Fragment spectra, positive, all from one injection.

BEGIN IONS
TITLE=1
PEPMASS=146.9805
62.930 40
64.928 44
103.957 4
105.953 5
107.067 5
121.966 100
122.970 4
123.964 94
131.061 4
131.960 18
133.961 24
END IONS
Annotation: Reads as inorganic or metal-containing ion. Estimated probability 0.80. RT = 13.2 min

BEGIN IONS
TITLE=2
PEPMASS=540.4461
89.060 51
133.086 100
134.090 16
177.111 37
327.203 70 C14H31O8+
328.206 9
END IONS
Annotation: Tentatively CCCCCCCCCCCCCCOCCOCCOCCOCCOCCOCCOCCO or a related isomer (C28H58O8, [M+NH4]+). Likely class: Organooxygen compounds. Estimated probability 0.59. RT = 8.5 min.
Chance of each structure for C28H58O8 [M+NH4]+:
- CCCCCCCCCCCCCCOCCOCCOCCOCCOCCOCCOCCO 0.59
- other 0.41

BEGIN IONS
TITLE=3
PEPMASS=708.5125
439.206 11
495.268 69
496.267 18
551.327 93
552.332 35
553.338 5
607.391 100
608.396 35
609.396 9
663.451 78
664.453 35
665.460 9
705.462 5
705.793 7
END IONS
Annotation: Ranked ion formulas (unconfirmed): C44H71NO4P+ (score 0.11, explains 77%). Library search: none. RT = 11.8 min

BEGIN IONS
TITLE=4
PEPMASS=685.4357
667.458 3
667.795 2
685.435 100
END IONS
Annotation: Composition C42H63NaO4P+; not identified further. This ion alone may not settle the call. RT = 11.8 min

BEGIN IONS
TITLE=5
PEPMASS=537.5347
281.294 11 C18H37N2+
282.279 100 C18H36NO+
283.282 21
299.306 17 C18H39N2O+
300.310 4
537.536 3 C34H69N2O2+ (precursor)
END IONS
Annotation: Tentatively N-[2-(hexadecanoylamino)ethyl]hexadecanamide, CCCCCCCCCCCCCCCC(=O)NCCNC(=O)CCCCCCCCCCCCCCC or a related isomer (C34H68N2O2, [M+H]+). Likely class: Fatty Acyls. Estimated probability 0.68. RT = 12.0 min.
Chance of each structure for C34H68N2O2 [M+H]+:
- N-[2-(hexadecanoylamino)ethyl]hexadecanamide, CCCCCCCCCCCCCCCC(=O)NCCNC(=O)CCCCCCCCCCCCCCC 0.68
- other 0.32

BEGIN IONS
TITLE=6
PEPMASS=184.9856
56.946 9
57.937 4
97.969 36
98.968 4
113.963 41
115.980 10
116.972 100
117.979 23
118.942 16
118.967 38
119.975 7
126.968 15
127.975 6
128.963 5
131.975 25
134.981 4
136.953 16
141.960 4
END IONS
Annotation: Reads as inorganic or metal-containing ion. Estimated probability 0.80. RT = 13.3 min

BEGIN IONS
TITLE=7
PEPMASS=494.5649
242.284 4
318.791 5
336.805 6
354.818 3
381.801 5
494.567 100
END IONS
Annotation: Reads as inorganic or metal-containing ion. Estimated probability 0.80. RT = 11.0 min

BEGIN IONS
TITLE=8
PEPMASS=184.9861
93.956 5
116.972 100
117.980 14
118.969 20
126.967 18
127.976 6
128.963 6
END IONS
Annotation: Reads as inorganic or metal-containing ion. Estimated probability 0.80. RT = 11.6 min

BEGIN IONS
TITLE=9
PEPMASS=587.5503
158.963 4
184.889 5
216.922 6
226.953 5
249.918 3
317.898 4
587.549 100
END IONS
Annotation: Reads as inorganic or metal-containing ion. Estimated probability 0.80. RT = 13.1 min

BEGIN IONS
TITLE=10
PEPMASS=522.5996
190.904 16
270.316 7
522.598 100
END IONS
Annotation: Ion formula probably C36H76N+. This scan alone may not settle the call. RT = 10.5 min

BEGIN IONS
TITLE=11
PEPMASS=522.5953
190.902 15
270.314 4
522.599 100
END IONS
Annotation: Ion formula probably C36H76N+. This scan alone may not settle the call. RT = 11.2 min

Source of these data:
Source given for the study: food metagenome
Mass spectrometer: maXis
Preparation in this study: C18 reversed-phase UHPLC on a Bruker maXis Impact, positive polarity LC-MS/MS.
Material: sourdough loaf (Whole foods)
Setting: food
Method: maXis Impact C18 RP-UHPLC positive mode
Title: GFOP CMI workshop test data
Accession: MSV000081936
